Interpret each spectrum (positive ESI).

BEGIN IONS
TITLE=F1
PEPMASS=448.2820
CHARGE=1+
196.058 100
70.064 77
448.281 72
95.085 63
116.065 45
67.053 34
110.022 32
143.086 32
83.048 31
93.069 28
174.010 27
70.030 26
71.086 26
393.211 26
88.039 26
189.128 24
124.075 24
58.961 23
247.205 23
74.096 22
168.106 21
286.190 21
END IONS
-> By mass alone: 143.086 C11H11+, 95.085 C7H11+, 88.039 C3H6NO2+, 74.096 C4H12N+, 71.086 C5H11+, 70.064 C4H8N+, 67.053 C5H7+. Possible markers: 70.064 (proline immonium). No confident formula. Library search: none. Retention time: 269 s.

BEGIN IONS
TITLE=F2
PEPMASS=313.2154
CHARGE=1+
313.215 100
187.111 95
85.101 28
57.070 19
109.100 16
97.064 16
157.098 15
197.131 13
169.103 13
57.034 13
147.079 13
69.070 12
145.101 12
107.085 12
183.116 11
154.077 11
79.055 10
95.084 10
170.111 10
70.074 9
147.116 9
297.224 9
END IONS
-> Tentative composition C19H30NaO2+. This ion alone may not settle the call. Confidence 0.88. Retention time: 275 s.
Peak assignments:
  313.215: C19H30NaO2+ precursor
  187.111: C13H15O+
  147.116: C11H15+
  145.101: C11H13+
  107.085: C8H11+
  97.064: C6H9O+
  85.101: C6H13+
  79.055: C6H7+
  69.070: C5H9+
  57.070: C4H9+
  57.034: C3H5O+

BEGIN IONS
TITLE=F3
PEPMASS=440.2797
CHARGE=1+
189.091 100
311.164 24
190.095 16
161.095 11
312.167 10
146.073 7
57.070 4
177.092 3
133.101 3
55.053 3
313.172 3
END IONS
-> Tentative composition C27H38NO4+. Confidence 0.57. Retention time: 277 s.
Peak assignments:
  311.164: C20H23O3+
  189.091: C12H13O2+
  161.095: C11H13O+
  57.070: C4H9+

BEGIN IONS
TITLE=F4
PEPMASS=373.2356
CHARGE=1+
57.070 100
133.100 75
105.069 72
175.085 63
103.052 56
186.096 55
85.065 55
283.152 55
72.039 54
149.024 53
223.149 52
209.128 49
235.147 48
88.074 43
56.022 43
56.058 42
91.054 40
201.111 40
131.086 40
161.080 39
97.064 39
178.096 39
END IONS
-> By mass alone: 133.100 C10H13+, 131.086 C10H11+, 105.069 C8H9+, 91.054 C7H7+, 85.065 C5H9O+, 57.070 C4H9+. Possible markers: 91.054 (benzyl or tropylium). No confident formula. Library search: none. Retention time: 288 s.

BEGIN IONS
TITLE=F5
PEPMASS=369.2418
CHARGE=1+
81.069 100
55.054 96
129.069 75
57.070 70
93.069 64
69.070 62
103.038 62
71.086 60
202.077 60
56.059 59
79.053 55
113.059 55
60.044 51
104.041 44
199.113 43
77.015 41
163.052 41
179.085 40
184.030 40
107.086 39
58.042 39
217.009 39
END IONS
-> Tentative composition C22H34NaO3+. This ion alone may not settle the call. Retention time: 299 s.

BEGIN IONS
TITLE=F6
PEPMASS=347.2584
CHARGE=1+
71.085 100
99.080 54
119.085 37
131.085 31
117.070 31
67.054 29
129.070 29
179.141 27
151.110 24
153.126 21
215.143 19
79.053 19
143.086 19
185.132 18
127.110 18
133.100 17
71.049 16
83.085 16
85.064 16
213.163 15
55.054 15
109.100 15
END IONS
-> Ion formula C22H35O3+; adduct and structure open. A better scan would help confirm this. Confidence 0.97. Retention time: 300 s.
Peak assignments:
  215.143: C15H19O+
  213.163: C16H21+
  185.132: C14H17+
  143.086: C11H11+
  131.085: C10H11+
  129.070: C10H9+
  119.085: C9H11+
  117.070: C9H9+
  109.100: C8H13+
  99.080: C6H11O+
  85.064: C5H9O+
  83.085: C6H11+
  79.053: C6H7+
  71.085: C5H11+
  71.049: C4H7O+
  67.054: C5H7+
  55.054: C4H7+

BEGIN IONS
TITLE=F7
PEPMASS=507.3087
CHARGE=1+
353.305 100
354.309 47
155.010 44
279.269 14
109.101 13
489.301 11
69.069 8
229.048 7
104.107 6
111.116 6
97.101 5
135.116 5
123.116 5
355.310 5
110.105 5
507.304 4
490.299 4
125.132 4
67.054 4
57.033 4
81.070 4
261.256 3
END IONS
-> By mass alone: 135.116 C10H15+, 111.116 C8H15+, 109.101 C8H13+, 104.107 C5H14NO+, 97.101 C7H13+, 69.069 C5H9+. No confident formula. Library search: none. Retention time: 306 s.

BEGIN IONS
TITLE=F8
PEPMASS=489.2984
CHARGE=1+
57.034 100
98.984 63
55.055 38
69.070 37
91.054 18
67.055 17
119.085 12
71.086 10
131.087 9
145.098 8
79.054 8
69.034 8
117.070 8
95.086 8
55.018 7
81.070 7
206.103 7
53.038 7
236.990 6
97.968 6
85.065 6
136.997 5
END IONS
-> By mass alone: 119.085 C9H11+, 117.070 C9H9+, 95.086 C7H11+, 91.054 C7H7+, 81.070 C6H9+, 79.054 C6H7+, 69.070 C5H9+, 69.034 C4H5O+, 57.034 C3H5O+, 55.055 C4H7+, 55.018 C3H3O+. Possible markers: 91.054 (benzyl or tropylium). No confident formula. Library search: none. Retention time: 311 s.

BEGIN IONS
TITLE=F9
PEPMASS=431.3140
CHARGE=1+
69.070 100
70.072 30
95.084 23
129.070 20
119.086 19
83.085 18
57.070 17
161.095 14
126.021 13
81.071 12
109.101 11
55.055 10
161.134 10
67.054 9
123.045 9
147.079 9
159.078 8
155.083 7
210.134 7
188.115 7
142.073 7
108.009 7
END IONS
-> By mass alone: 129.070 C10H9+, 119.086 C9H11+, 109.101 C8H13+, 83.085 C6H11+, 69.070 C5H9+, 67.054 C5H7+, 57.070 C4H9+. No confident formula. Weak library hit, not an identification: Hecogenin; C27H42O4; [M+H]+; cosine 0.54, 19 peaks. Retention time: 313 s.

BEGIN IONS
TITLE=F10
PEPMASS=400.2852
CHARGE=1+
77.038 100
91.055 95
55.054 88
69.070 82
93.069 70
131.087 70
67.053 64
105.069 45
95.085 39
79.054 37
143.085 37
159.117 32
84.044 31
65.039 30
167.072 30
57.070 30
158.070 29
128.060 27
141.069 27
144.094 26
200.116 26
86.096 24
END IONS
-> Tentative composition C25H38NO3+. Confidence 0.81. Retention time: 316 s.
Peak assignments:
  167.072: C12H9N+•
  159.117: C12H15+
  144.094: C11H12+•
  143.085: C11H11+
  105.069: C8H9+
  95.085: C7H11+
  93.069: C7H9+
  91.055: C7H7+
  86.096: C5H12N+
  84.044: C4H6NO+
  79.054: C6H7+
  77.038: C6H5+
  69.070: C5H9+
  65.039: C5H5+
  57.070: C4H9+
  55.054: C4H7+

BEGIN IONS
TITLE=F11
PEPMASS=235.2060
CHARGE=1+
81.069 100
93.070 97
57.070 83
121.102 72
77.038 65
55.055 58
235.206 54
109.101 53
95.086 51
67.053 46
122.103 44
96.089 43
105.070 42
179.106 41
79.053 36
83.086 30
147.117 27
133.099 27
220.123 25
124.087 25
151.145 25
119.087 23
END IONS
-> Ion formula C16H27O+; adduct and structure open. Confidence 0.95. Retention time: 316 s.
Possible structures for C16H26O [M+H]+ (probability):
  CCC1(C)CCC(C)(C)C2=C1CC1(C)OC1C2: 0.06
  CC1CC(C)(C)C2=C(CC3(C)OC3C2)C1(C)C: 0.05
  other: 0.89
Peak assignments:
  235.206: C16H27O+ precursor
  147.117: C11H15+
  109.101: C8H13+
  105.070: C8H9+
  95.086: C7H11+
  93.070: C7H9+
  83.086: C6H11+
  79.053: C6H7+
  77.038: C6H5+
  67.053: C5H7+
  57.070: C4H9+
  55.055: C4H7+

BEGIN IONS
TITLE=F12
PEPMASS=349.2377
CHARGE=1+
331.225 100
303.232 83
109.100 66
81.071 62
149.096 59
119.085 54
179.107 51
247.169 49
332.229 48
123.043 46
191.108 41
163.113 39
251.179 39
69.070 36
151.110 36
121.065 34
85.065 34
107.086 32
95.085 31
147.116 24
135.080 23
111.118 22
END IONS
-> Losses from the precursor: CH2O2 to 303.232. By mass alone: 163.113 C11H15O+, 147.116 C11H15+, 121.065 C8H9O+, 119.085 C9H11+, 111.118 C8H15+, 107.086 C8H11+, 95.085 C7H11+, 69.070 C5H9+. No confident formula. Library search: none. Retention time: 325 s.

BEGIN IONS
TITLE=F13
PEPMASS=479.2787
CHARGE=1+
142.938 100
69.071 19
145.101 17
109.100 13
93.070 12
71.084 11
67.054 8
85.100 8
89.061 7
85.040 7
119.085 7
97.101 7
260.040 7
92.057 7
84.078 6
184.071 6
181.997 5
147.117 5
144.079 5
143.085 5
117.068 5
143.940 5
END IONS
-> By mass alone: 147.117 C11H15+, 145.101 C11H13+, 143.085 C11H11+, 119.085 C9H11+, 97.101 C7H13+, 93.070 C7H9+, 89.061 C4H9O2+, 85.100 C6H13+, 85.040 C3H5N2O+, 69.071 C5H9+, 67.054 C5H7+. No confident formula. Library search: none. Retention time: 328 s.

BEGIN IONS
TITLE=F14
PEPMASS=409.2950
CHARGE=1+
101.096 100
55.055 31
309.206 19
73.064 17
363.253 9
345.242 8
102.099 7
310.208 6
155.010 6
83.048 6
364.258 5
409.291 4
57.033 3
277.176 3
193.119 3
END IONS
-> Tentative composition C24H41O5+. Confidence 0.87. Retention time: 335 s.
Peak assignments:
  409.291: C24H41O5+ precursor
  363.253: C22H35O4+
  345.242: C22H33O3+
  309.206: C18H29O4+
  101.096: C6H13O+
  73.064: C4H9O+
  55.055: C4H7+

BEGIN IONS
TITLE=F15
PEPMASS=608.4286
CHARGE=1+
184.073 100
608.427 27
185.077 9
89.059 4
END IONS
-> Probably PC 23:0, C31H62NO8P, as [M+H]+. Confidence 0.85. Retention time: 337 s.
Peak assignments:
  608.427: C31H63NO8P+ precursor
  184.073: C5H15NO4P+

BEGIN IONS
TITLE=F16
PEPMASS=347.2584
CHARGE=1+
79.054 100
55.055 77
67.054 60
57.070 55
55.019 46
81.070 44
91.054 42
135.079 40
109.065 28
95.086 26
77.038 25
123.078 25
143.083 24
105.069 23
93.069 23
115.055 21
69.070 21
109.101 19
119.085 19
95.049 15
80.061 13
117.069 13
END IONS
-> Ion C22H35O3+, likely [M+H]+ of C22H34O3; structure open. Confidence 0.80. Retention time: 345 s.
Peak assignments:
  135.079: C9H11O+
  119.085: C9H11+
  115.055: C9H7+
  109.101: C8H13+
  109.065: C7H9O+
  95.086: C7H11+
  95.049: C6H7O+
  93.069: C7H9+
  91.054: C7H7+
  81.070: C6H9+
  79.054: C6H7+
  77.038: C6H5+
  69.070: C5H9+
  67.054: C5H7+
  57.070: C4H9+
  55.055: C4H7+
  55.019: C3H3O+

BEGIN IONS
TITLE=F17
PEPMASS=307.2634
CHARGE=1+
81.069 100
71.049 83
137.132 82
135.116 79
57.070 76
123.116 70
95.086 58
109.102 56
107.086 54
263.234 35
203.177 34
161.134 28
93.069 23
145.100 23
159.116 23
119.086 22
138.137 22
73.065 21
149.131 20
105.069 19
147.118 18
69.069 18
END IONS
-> Ion formula C20H35O2+; adduct and structure open. Confidence 1.00. Retention time: 361 s.
Peak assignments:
  145.100: C11H13+
  137.132: C10H17+
  135.116: C10H15+
  123.116: C9H15+
  119.086: C9H11+
  109.102: C8H13+
  107.086: C8H11+
  95.086: C7H11+
  93.069: C7H9+
  73.065: C4H9O+
  71.049: C4H7O+
  69.069: C5H9+
  57.070: C4H9+

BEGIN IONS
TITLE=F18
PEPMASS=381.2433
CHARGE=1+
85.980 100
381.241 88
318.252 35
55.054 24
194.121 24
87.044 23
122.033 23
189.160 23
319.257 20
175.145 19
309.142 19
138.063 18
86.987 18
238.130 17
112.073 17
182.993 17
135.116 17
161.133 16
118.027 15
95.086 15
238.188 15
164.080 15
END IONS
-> Tentative composition C25H33O3+. A better scan would help confirm this. Some main peaks are unassigned, so the spectrum may be mixed. Retention time: 365 s.

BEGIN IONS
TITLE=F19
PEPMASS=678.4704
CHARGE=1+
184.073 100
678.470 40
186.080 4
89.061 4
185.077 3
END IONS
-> Ion formula C35H69NO9P+; adduct and structure open. Likely class: Glycerophospholipids. A better scan would help confirm this. Confidence 0.96. Retention time: 368 s.
Peak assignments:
  678.470: C35H69NO9P+ precursor
  184.073: C5H15NO4P+

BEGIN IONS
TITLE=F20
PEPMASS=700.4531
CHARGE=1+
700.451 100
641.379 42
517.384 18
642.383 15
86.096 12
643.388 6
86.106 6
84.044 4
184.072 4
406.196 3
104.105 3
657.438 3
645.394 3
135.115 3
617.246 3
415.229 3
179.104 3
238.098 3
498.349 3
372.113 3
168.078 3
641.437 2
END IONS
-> A weak lead: PC 27:1;O, C35H68NO9P, [M+Na]+. Confidence 0.57. Retention time: 372 s.
Peak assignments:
  700.451: C35H68NNaO9P+ precursor
  641.379: C32H59NaO9P+
  517.384: C30H54NaO5+
  406.196: C16H34NNaO7P+
  179.104: C9H16NaO2+
  86.096: C5H12N+
  84.044: C4H6NO+

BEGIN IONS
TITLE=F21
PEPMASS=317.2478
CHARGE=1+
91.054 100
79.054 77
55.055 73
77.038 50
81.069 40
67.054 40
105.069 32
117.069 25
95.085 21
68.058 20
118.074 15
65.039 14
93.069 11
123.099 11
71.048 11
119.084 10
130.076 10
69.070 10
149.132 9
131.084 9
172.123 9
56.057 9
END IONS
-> Ion C21H33O2+, likely [M+H]+ of C21H32O2; structure open. Confidence 0.89. Retention time: 377 s.
Peak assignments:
  149.132: C11H17+
  117.069: C9H9+
  105.069: C8H9+
  95.085: C7H11+
  91.054: C7H7+
  81.069: C6H9+
  79.054: C6H7+
  77.038: C6H5+
  69.070: C5H9+
  67.054: C5H7+
  65.039: C5H5+
  55.055: C4H7+

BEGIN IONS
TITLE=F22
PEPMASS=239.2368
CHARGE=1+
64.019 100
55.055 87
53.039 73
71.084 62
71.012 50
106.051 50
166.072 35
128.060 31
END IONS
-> Ion formula C16H31O+; adduct and structure open. A better scan would help confirm this. Some main peaks are unassigned, so the spectrum may be mixed. Retention time: 378 s.

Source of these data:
Source: Tunicata
Mass spectrometer: 6545 Q-TOF LC/MS
Study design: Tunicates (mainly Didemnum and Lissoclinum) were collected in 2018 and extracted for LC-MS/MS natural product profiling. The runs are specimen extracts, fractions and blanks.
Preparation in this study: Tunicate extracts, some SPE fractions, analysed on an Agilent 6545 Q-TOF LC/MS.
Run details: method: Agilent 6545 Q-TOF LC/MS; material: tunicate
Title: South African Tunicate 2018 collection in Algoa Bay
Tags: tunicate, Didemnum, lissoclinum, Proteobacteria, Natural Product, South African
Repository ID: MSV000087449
